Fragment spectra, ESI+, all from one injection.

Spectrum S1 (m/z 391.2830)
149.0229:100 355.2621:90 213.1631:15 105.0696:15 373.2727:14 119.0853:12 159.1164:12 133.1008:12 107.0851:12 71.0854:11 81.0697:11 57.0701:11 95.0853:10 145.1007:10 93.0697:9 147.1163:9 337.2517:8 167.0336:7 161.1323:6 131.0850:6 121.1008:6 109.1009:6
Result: [M+H]+ of C24H38O4; probably 12-Ketolithocholic acid, CC(CCC(=O)O)C1CCC2C3CCC4CC(O)CCC4(C)C3CC(=O)C12C or a near isomer. Likely class: Steroids and steroid derivatives. Eluted at 2.8 min.
Possible structures for C24H38O4 [M+H]+ (probability): 12-Ketolithocholic acid, CC(CCC(=O)O)C1CCC2C3CCC4CC(O)CCC4(C)C3CC(=O)C12C: 0.28 | 3beta-Hydroxy-11-oxo-5beta-cholan-24-oic Acid, CC(CCC(=O)O)C1CCC2C3CCC4CC(O)CCC4(C)C3C(=O)CC12C: 0.12 | 3alpha,7beta-Dihydroxy-5beta-chol-22-en-24-oic Acid, CC(C=CC(=O)O)C1CCC2C3C(O)CC4CC(O)CCC4(C)C3CCC12C: 0.06 | 7beta-Hydroxy-12-oxo-5beta-cholan-24-oic Acid, CC(CCC(=O)O)C1CCC2C3C(O)CC4CCCCC4(C)C3CC(=O)C12C: 0.05 | none of these: 0.49

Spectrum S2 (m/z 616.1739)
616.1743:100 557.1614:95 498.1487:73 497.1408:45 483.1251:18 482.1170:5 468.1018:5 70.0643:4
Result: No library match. Ranked ion formulas (unconfirmed): C40H26NO6+, score 0.08. Eluted at 2.8 min.

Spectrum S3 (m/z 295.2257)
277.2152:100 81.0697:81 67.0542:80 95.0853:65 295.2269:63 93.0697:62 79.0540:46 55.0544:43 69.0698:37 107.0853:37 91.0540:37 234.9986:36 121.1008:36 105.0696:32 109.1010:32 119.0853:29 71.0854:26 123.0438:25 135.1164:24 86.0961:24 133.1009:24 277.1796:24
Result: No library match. No confident formula. Neutral losses: H2O to 277.2152. Fragments with one fitting formula: 107.0853 C8H11+, 95.0853 C7H11+, 93.0697 C7H9+, 81.0697 C6H9+, 79.0540 C6H7+, 69.0698 C5H9+, 67.0542 C5H7+, 55.0544 C4H7+. Eluted at 2.8 min.

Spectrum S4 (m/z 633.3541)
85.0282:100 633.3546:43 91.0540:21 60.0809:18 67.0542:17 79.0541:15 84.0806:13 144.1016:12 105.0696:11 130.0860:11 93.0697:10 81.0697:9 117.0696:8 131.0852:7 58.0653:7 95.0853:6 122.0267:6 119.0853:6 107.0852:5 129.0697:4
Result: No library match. Ranked ion formulas (unconfirmed): C34H53N2O7S+, score 0.09. Fragments with one fitting formula: 144.1016 C7H14NO2+, 105.0696 C8H9+, 91.0540 C7H7+, 85.0282 C4H5O2+, 84.0806 C5H10N+, 79.0541 C6H7+, 67.0542 C5H7+, 60.0809 C3H10N+. Commonly read as 91.0540 (benzyl or tropylium), 85.0282 (the acylcarnitine marker), though other structures fit. Eluted at 2.8 min.

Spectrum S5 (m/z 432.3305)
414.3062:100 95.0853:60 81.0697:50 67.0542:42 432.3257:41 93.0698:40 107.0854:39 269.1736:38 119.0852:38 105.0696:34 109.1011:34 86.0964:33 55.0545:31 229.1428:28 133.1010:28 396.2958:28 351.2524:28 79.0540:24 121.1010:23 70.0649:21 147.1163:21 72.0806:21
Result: Ion formula probably C23H46NO6+. This ion alone may not settle the call. Eluted at 2.8 min.

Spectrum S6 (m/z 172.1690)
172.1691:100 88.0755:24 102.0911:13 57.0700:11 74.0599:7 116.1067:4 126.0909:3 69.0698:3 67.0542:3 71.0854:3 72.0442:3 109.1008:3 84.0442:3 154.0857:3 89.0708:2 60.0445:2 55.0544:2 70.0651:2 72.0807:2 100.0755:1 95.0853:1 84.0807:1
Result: [M+H]+ of C10H21NO, probably Decanamide, CCCCCCCCCC(N)=O. Likely class: Fatty Acyls. Eluted at 2.8 min.
Possible structures for C10H21NO [M+H]+ (probability): Decanamide, CCCCCCCCCC(N)=O: 0.70 | none of these: 0.30

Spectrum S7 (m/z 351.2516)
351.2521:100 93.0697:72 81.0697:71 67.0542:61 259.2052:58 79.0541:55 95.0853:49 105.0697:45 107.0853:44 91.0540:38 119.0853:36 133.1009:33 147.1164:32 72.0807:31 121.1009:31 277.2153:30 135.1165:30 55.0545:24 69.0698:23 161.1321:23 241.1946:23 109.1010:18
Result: Tentatively the lipid MG 18:3;O (C21H36O5, [M+H-H2O]+). Eluted at 2.9 min.

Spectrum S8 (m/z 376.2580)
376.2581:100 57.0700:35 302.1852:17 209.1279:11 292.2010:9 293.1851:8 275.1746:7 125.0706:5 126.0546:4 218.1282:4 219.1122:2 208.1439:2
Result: [M+H]+ of C21H33N3O3, probably CC(C)(C)C(=O)Nc1cc(NC(=O)C(C)(C)C)cc(NC(=O)C(C)(C)C)c1. Likely class: Benzene and substituted derivatives. Eluted at 2.9 min.
Possible structures for C21H33N3O3 [M+H]+ (probability): CC(C)(C)C(=O)Nc1cc(NC(=O)C(C)(C)C)cc(NC(=O)C(C)(C)C)c1: 0.75 | none of these: 0.25

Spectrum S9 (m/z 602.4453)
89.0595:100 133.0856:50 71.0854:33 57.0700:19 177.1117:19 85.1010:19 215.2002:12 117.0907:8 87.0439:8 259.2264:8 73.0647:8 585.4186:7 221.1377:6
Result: Tentatively CCCCCCCCCOCCOCCOCCOCCOCCOCCOCCOCCOCCOCCO (C29H60O11, [M+NH4]+). Likely class: Organooxygen compounds. Eluted at 2.9 min.
Possible structures for C29H60O11 [M+NH4]+ (probability): CCCCCCCCCOCCOCCOCCOCCOCCOCCOCCOCCOCCOCCO: 0.60 | none of these: 0.40

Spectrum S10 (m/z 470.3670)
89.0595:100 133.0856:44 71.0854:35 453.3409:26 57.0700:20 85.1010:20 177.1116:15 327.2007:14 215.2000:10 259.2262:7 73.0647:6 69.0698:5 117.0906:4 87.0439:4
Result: [M+NH4]+ of C23H48O8; a weak lead is CCCCCCCCCOCCOCCOCCOCCOCCOCCOCCO or something close to it. Likely class: Organooxygen compounds. Eluted at 2.9 min.
Possible structures for C23H48O8 [M+NH4]+ (probability): CCCCCCCCCOCCOCCOCCOCCOCCOCCOCCO: 0.41 | CCC(C)CCCCCOCCOCCOCCOCCOCCOCCOCCO (in silico): 0.03 | CC(C)CCCCCCOCCOCCOCCOCCOCCOCCOCCO (in silico): 0.03 | none of these: 0.53

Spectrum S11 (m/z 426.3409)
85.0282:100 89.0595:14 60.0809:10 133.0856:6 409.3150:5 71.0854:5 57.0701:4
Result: Tentatively CCCCCCCCCOCCOCCOCCOCCOCCOCCO (C21H44O7, [M+NH4]+). Likely class: Organooxygen compounds. This scan alone may not settle the call. Eluted at 3.0 min.
Possible structures for C21H44O7 [M+NH4]+ (probability): CCCCCCCCCOCCOCCOCCOCCOCCOCCO: 0.59 | none of these: 0.41

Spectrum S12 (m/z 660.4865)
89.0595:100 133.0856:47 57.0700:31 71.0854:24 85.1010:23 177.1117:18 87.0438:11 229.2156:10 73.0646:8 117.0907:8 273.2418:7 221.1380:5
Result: [M+NH4]+ of C32H66O12; a weak lead is CCCCCCCCCCOCCOCCOCCOCCOCCOCCOCCOCCOCCOCCOCCO or something close to it. Likely class: Organooxygen compounds. Eluted at 3.0 min.
Possible structures for C32H66O12 [M+NH4]+ (probability): CCCCCCCCCCOCCOCCOCCOCCOCCOCCOCCOCCOCCOCCOCCO: 0.60 | none of these: 0.40

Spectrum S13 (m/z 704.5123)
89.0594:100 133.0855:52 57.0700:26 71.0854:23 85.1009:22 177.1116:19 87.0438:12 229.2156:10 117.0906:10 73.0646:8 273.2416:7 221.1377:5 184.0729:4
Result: [M+NH4]+ of C34H70O13; a weak lead is CCCCCCCCCCOCCOCCOCCOCCOCCOCCOCCOCCOCCOCCOCCOCCO or something close to it. Likely class: Organooxygen compounds. Eluted at 3.0 min.
Possible structures for C34H70O13 [M+NH4]+ (probability): CCCCCCCCCCOCCOCCOCCOCCOCCOCCOCCOCCOCCOCCOCCOCCO: 0.57 | none of these: 0.43

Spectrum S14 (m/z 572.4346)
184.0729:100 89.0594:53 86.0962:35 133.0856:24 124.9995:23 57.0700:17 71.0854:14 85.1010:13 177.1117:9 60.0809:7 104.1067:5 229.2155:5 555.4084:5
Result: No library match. No confident formula. Fragments with one fitting formula: 133.0856 C6H13O3+, 104.1067 C5H14NO+, 89.0594 C4H9O2+, 86.0962 C5H12N+, 85.1010 C6H13+, 71.0854 C5H11+, 60.0809 C3H10N+, 57.0700 C4H9+. Commonly read as 133.0856 (polyethylene glycol unit), 89.0594 (polyethylene glycol unit), though other structures fit. Eluted at 3.0 min.

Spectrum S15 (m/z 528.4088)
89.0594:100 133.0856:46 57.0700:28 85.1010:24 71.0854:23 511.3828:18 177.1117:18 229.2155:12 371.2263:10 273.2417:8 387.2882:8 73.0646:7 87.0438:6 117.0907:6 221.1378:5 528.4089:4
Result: [M+NH4]+ of C26H54O9; probably CCCCCCCCCCOCCOCCOCCOCCOCCOCCOCCOCCO or a near isomer. Likely class: Organooxygen compounds. Eluted at 3.0 min.
Possible structures for C26H54O9 [M+NH4]+ (probability): CCCCCCCCCCOCCOCCOCCOCCOCCOCCOCCOCCO: 0.71 | none of these: 0.29

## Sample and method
Organism or sample type: Mus musculus
Instrument: Q Exactive
Sample: method: C8 reverse phase, positive ESI, Q Exactive Plus, ddMS2; health: uninfected; time: 89 days; stomach position: right; material: stomach tissue
Study: Mice GIMap Stomach Positive
